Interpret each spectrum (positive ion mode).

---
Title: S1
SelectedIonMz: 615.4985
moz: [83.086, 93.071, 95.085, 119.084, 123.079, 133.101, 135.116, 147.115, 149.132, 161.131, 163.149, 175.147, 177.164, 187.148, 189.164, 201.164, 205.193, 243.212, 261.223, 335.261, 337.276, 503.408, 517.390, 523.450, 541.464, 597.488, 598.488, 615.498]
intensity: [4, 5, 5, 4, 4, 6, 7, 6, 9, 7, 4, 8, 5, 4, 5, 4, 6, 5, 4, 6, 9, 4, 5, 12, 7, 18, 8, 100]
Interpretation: C39H67O5+; most likely C39H66O5 as [M+H]+. No structure assigned. Retention time: 9.1 min.

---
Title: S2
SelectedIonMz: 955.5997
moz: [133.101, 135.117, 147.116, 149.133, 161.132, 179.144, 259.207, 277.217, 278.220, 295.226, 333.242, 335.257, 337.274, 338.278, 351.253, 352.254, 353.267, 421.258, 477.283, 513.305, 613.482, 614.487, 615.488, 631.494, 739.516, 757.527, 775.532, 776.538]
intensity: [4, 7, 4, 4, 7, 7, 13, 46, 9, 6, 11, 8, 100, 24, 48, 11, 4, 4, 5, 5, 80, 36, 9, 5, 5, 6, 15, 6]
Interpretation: Low-mass fragments fit 161.132 C12H17+, 135.117 C10H15+. Retention time: 9.2 min.

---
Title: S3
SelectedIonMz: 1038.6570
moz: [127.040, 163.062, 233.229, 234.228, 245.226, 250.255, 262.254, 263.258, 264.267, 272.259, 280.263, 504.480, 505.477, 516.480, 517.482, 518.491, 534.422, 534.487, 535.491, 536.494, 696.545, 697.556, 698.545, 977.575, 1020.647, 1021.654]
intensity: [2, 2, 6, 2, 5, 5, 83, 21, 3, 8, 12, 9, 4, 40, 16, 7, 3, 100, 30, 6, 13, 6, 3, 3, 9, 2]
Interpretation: C52H96NO19+; most likely C52H95NO19 as [M+H]+. No structure assigned. Retention time: 9.3 min.

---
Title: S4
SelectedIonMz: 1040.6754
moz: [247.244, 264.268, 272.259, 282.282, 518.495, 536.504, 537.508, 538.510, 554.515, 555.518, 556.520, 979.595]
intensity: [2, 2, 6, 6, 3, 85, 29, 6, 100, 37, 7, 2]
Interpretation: Tentative composition C52H98NO19+. Some main peaks are unassigned, so the spectrum may be mixed. Retention time: 9.4 min.

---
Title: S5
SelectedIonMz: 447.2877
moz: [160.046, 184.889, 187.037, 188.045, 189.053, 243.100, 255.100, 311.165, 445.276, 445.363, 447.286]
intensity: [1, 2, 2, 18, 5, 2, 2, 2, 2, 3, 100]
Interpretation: C28H40NaO3+; most likely C28H40O3 as [M+Na]+. No structure assigned. Likely class: Prenol lipids. Confidence 0.80. Retention time: 9.5 min.
Possible structures for C28H40O3 [M+Na]+ (probability): COC1=CC(=O)C(C)=C(CC=C(C)CCC=C(C)CCC=C(C)CCC=C(C)C)C1=O (0.26); none of these (0.74)
Peaks: 187.037 C9H8NaO3+; 188.045 C9H9NaO3+•; 189.053 C9H10NaO3+; 255.100 C14H16NaO3+; 311.165 C20H23O3+; 447.286 C28H40NaO3+ precursor

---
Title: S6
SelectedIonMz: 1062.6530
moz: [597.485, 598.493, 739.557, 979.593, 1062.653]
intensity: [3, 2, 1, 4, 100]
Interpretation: Tentative composition C52H97NNaO19+. This ion alone may not settle the call. Confidence 0.73. Retention time: 9.5 min.
Peaks: 597.485 C37H66NaO4+; 598.493 C37H67NaO4+•; 739.557 C39H79O12+; 1062.653 C52H97NNaO19+ precursor

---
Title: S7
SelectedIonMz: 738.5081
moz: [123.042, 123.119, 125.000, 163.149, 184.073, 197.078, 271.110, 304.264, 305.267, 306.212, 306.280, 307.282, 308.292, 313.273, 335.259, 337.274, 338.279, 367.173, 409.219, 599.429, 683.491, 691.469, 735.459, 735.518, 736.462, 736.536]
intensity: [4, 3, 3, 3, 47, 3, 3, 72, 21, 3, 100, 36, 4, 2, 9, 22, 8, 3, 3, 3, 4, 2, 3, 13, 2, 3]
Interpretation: C41H73NO8P+; most likely C41H72NO8P as [M+H]+. No structure assigned. Likely class: Glycerophospholipids. Confidence 0.79. Retention time: 9.5 min.
Possible structures for C41H72NO8P [M+H]+ (probability): CCC=CCC=CCC=CCCCCCCCC(=O)OCC(O)COP(=O)(O)OCCNC(=O)CCCCCCCC=CCC=CCCCCC (0.50); none of these (0.50)
Peaks: 184.073 C5H15NO4P+; 304.264 C20H34NO+; 306.280 C20H36NO+; 335.259 C21H35O3+; 337.274 C21H37O3+

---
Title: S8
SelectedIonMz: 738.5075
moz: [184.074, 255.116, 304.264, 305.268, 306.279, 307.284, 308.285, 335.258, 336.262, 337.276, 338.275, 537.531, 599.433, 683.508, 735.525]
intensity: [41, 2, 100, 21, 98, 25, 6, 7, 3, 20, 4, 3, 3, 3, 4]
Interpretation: C41H73NO8P+; most likely C41H72NO8P as [M+H]+. No structure assigned. Likely class: Glycerophospholipids. Confidence 0.80. Retention time: 9.6 min.
Possible structures for C41H72NO8P [M+H]+ (probability): CCC=CCC=CCC=CCCCCCCCC(=O)OCC(O)COP(=O)(O)OCCNC(=O)CCCCCCCC=CCC=CCCCCC (0.50); none of these (0.50)
Peaks: 184.074 C5H15NO4P+; 304.264 C20H34NO+; 306.279 C20H36NO+; 335.258 C21H35O3+; 337.276 C24H35N+•

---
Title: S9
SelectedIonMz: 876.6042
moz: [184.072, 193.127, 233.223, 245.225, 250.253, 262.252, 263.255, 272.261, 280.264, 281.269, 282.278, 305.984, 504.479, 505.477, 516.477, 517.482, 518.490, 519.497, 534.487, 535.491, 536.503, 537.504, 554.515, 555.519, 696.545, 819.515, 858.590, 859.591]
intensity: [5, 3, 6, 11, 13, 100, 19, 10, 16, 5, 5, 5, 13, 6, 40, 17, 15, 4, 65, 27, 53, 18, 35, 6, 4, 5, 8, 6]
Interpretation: Tentatively the lipid Hex2Cer 34:2;O3 (C46H85NO14, [M+H]+). Confidence 0.67. Retention time: 9.6 min.
Peaks: 250.253 C17H32N+; 262.252 C18H32N+; 280.264 C18H34NO+; 504.479 C33H62NO2+; 516.477 C34H62NO2+; 534.487 C34H64NO3+; 536.503 C34H66NO3+; 554.515 C34H68NO4+

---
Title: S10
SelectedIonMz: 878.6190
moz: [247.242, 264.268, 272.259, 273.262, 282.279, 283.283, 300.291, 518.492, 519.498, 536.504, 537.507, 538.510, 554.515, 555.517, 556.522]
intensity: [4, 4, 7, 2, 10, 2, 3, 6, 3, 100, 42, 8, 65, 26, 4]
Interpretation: Tentatively the lipid Hex2Cer 34:1;O3 (C46H87NO14, [M+H]+). Confidence 0.74. Retention time: 9.7 min.
Peaks: 272.259 C16H34NO2+; 282.279 C18H36NO+; 518.492 C34H64NO2+; 536.504 C34H66NO3+; 554.515 C34H68NO4+

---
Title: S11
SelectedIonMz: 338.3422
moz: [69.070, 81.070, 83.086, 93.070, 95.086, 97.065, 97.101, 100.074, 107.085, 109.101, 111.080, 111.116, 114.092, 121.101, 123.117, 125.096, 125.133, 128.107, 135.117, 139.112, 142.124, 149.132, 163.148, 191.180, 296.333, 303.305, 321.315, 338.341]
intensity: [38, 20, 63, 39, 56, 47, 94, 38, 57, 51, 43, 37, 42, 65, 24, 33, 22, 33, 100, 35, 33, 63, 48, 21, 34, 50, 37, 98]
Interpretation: C22H44NO+; most likely C22H43NO as [M+H]+. No structure assigned. Likely class: Fatty Acyls. Confidence 0.96. Retention time: 9.7 min.
Peaks: 69.070 C5H9+; 81.070 C6H9+; 83.086 C6H11+; 93.070 C7H9+; 95.086 C7H11+; 97.065 C6H9O+; 97.101 C7H13+; 107.085 C8H11+; 109.101 C8H13+; 111.080 C7H11O+; 114.092 C6H12NO+; 121.101 C9H13+; 123.117 C9H15+; 125.096 C8H13O+; 125.133 C9H17+; 128.107 C7H14NO+; 135.117 C10H15+; 139.112 C9H15O+; 142.124 C8H16NO+; 149.132 C11H17+; 163.148 C12H19+; 303.305 C22H39+ (loss of H2O + NH3); 321.315 C22H41O+ (loss of NH3); 338.341 C22H44NO+ precursor

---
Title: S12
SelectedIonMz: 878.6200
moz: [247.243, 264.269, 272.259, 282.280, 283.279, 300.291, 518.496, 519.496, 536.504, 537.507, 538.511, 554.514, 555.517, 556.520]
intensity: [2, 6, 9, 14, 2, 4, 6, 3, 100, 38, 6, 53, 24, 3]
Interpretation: Tentatively the lipid Hex2Cer 34:1;O3 (C46H87NO14, [M+H]+). Confidence 0.74. Retention time: 9.8 min.
Peaks: 264.269 C18H34N+; 272.259 C16H34NO2+; 282.280 C18H36NO+; 536.504 C34H66NO3+; 554.514 C34H68NO4+

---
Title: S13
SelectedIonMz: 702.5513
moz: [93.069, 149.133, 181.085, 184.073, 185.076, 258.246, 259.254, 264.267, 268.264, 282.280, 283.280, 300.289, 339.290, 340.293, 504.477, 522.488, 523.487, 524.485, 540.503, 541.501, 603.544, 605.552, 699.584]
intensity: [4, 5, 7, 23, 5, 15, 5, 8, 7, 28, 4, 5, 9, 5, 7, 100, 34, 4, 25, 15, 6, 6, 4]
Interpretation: Tentatively the lipid HexCer 33:1;O3 (C39H75NO9, [M+H]+). Confidence 0.56. Retention time: 9.9 min.
Peaks: 149.133 C11H17+; 181.085 C10H13O3+; 184.073 C9H12O4+•; 268.264 C17H34NO+; 282.280 C18H36NO+; 300.289 C18H38NO2+; 339.290 C21H39O3+; 504.477 C33H62NO2+; 522.488 C33H64NO3+; 523.487 C37H63O+

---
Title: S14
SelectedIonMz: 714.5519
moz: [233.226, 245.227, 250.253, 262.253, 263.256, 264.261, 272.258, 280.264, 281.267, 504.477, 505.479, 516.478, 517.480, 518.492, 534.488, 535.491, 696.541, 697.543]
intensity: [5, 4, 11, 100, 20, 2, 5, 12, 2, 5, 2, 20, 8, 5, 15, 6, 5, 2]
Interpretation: Tentatively the lipid HexCer 34:2;O3 (C40H75NO9, [M+H]+). Confidence 0.53. Retention time: 9.9 min.
Peaks: 233.226 C17H29+; 250.253 C17H32N+; 262.253 C18H32N+; 272.258 C16H34NO2+; 280.264 C18H34NO+; 504.477 C33H62NO2+; 516.478 C34H62NO2+; 518.492 C34H64NO2+; 534.488 C34H64NO3+; 696.541 C40H74NO8+ (loss of H2O)

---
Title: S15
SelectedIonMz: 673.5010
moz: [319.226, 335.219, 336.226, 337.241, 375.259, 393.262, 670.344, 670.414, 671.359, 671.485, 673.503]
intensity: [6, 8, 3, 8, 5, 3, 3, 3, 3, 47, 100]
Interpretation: Tentative composition C39H70NaO7+. Retention time: 10.1 min.

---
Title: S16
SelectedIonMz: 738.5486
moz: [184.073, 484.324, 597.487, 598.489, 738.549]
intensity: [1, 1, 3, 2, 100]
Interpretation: Tentative composition C40H77NNaO9+. This ion alone may not settle the call. Confidence 0.85. Retention time: 10.1 min.
Peaks: 484.324 C24H47NNaO7+; 738.549 C40H77NNaO9+ precursor

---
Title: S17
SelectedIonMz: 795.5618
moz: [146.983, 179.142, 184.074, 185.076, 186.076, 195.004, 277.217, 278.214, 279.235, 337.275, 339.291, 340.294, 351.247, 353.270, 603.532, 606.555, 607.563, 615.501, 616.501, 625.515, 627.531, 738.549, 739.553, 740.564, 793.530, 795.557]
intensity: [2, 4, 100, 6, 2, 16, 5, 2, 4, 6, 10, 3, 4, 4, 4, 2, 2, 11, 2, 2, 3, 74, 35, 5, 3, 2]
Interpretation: Probably PC 36:6, C44H76NO8P, as [M+NH4]+. A better scan would help confirm this. Confidence 0.73. Retention time: 10.1 min.
Peaks: 179.142 C12H19O+; 184.074 C5H15NO4P+; 277.217 C18H29O2+; 795.557 C44H80N2O8P+ precursor

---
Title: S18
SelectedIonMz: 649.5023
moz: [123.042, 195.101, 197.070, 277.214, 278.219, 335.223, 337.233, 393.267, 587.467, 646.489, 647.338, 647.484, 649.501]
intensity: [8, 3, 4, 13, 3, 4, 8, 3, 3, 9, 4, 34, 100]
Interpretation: Tentative composition C37H70NaO7+. A better scan would help confirm this. Retention time: 10.4 min.

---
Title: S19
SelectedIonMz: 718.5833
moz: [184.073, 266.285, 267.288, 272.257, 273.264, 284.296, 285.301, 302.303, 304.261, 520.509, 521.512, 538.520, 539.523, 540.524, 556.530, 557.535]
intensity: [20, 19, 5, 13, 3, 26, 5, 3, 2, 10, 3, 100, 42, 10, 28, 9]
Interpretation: Probably HexCer 34:0;O3, C40H79NO9, as [M+H]+. Confidence 0.77. Retention time: 10.5 min.
Peaks: 184.073 C9H12O4+•; 266.285 C18H36N+; 520.509 C34H66NO2+; 538.520 C34H68NO3+; 556.530 C34H70NO4+

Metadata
Source given for the study: food metagenome
Acquired on: maXis
Preparation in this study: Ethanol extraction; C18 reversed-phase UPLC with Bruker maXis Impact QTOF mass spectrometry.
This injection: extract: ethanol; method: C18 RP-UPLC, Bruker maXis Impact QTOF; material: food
Dataset: ONR - Human Diet - QTOF
